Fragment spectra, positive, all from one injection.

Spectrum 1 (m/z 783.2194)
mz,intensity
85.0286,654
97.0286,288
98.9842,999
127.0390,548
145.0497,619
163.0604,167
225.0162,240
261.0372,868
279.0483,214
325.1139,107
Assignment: By mass alone: 163.0604 C6H11O5+, 145.0497 C6H9O4+, 127.0390 C6H7O3+, 97.0286 C5H5O2+, 85.0286 C4H5O2+. Commonly read as 163.0604 (hexose oxonium), though other structures fit. No formula scored well. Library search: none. Retention 1.3 min.

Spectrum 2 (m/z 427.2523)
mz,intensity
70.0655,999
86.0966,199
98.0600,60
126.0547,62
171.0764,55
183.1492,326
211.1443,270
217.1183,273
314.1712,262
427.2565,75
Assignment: By mass alone: 171.0764 C7H11N2O3+, 126.0547 C6H8NO2+, 98.0600 C5H8NO+, 86.0966 C5H12N+, 70.0655 C4H8N+. Commonly read as 86.0966 (leucine or isoleucine immonium), 70.0655 (proline immonium), though other structures fit. No formula scored well. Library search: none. Retention 2.1 min.

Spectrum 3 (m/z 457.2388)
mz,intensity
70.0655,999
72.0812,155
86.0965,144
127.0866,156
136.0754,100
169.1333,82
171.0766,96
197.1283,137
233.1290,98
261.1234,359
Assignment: By mass alone: 171.0766 C7H11N2O3+, 169.1333 C9H17N2O+, 136.0754 C8H10NO+, 127.0866 C6H11N2O+, 86.0965 C5H12N+, 72.0812 C4H10N+, 70.0655 C4H8N+. Commonly read as 70.0655 (proline immonium), though other structures fit. No formula scored well. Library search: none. Retention 3.9 min.

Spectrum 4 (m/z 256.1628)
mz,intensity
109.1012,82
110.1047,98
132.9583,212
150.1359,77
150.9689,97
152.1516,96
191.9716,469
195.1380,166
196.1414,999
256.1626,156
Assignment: Best ion formula, uncertain: C14H23O4+. What was isolated is the M+1 isotope of that ion. Retention 10.1 min.

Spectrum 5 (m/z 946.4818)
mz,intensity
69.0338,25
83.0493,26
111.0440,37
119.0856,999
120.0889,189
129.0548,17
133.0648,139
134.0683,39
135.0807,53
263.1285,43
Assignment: By mass alone: 135.0807 C9H11O+, 119.0856 C9H11+. No formula scored well. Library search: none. Retention 11.2 min.

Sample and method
Source: Bacteroides thetaiotaomicron
MS platform: Q Exactive
Study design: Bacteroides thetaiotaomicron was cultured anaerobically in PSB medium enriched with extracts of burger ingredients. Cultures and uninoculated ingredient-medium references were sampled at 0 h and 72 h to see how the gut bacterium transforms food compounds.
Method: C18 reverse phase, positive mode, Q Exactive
Extract: C18 SPE, methanol-water (1:1)
Medium: PSB
Time: 0 h
Treatment: Ketchup extract
Strain: VPI-5482
Dataset: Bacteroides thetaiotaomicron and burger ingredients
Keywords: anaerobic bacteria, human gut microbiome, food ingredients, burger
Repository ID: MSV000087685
